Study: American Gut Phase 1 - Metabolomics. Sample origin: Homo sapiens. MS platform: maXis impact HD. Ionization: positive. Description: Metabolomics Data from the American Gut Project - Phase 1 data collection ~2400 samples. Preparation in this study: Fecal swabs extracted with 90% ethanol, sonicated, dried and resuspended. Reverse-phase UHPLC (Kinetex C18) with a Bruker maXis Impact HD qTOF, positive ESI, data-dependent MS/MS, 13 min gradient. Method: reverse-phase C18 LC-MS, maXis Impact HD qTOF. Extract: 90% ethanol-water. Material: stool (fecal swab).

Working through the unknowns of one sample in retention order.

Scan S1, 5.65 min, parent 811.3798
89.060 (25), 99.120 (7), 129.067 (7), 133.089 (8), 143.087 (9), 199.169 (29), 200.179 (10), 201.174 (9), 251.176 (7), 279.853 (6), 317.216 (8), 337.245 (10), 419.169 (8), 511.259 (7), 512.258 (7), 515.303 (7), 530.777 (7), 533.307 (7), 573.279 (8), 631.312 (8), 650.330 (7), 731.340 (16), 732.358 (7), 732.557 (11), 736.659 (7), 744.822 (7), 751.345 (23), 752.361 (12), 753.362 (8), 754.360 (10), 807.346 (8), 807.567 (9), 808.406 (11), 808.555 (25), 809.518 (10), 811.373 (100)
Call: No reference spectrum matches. Formula: undetermined. Small ions: 143.087 C11H11+, 89.060 C4H9O2+. Commonly read as 89.060 (polyethylene glycol unit), though other structures fit.

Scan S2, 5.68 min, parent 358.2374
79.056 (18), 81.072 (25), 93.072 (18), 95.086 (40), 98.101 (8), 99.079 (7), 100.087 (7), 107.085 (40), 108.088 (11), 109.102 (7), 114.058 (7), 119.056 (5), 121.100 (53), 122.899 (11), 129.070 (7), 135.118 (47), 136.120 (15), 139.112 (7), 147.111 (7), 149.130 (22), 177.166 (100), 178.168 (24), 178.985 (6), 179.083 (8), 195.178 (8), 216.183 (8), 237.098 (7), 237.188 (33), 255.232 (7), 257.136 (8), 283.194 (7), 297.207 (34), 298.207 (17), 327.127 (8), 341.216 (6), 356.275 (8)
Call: Ion formula C22H32NO3+; adduct and structure open. Much of the strong signal is not assigned to this ion.

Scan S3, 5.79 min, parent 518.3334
107.087 (11), 119.086 (13, C9H11+), 131.088 (11), 133.101 (21), 135.118 (8), 145.103 (8), 147.118 (13, C11H15+), 159.117 (11, C12H15+), 161.133 (37, C12H17+), 175.157 (12), 177.112 (12), 188.103 (8), 189.164 (11, C14H21+), 203.179 (100, C15H23+), 209.116 (9), 219.171 (10), 243.211 (13, C18H27+), 259.207 (13, C18H27O+), 261.220 (39, C18H29O+), 262.226 (13), 263.197 (28), 277.210 (11), 319.224 (11), 321.246 (12, C23H31N+•), 323.223 (25, C19H31O4+ loss of C7H17NO5), 341.231 (13, C19H33O5+ loss of C7H15NO4), 381.258 (25), 382.263 (13), 383.239 (37), 383.279 (9, C22H39O5+ loss of C4H9NO4), 384.240 (13), 441.287 (21, C24H41O7+ loss of C2H7NO2), 442.290 (10), 443.264 (51, C23H39O8+ loss of C3H9NO), 444.268 (20), 449.162 (9)
Call: Best ion formula, uncertain: C26H48NO9+. Another ion of the same compound would help confirm this.

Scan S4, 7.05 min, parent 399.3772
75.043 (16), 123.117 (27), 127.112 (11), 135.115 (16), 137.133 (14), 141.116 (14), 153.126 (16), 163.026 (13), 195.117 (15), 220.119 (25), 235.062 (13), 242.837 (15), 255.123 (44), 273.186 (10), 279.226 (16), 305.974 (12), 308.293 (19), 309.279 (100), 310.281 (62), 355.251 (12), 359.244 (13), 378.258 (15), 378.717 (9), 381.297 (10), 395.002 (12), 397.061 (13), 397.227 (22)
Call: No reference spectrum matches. Formula: undetermined. Small ions: 137.133 C10H17+, 127.112 C8H15O+, 123.117 C9H15+, 75.043 C3H7O2+.

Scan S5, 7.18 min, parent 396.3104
81.069 (9), 97.104 (6), 109.099 (7), 115.073 (20), 151.154 (12), 177.085 (7), 197.051 (8), 199.122 (10), 219.139 (8), 234.094 (7), 253.139 (7), 277.249 (8), 309.239 (12), 309.280 (100, C20H37O2+ loss of C3H5NO2), 310.282 (21), 312.327 (8, C20H42NO+ loss of C3O3), 337.174 (5), 359.112 (8), 378.335 (7), 393.185 (6), 394.318 (13)
Call: Best ion formula, uncertain: C23H42NO4+.

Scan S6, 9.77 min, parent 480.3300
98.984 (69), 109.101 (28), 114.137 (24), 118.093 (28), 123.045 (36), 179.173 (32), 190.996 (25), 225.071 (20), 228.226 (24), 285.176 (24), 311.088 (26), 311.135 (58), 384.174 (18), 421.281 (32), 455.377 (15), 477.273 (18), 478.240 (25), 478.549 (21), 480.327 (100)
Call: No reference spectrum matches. Formula: undetermined. Small ions: 123.045 C7H7O2+, 109.101 C8H13+.
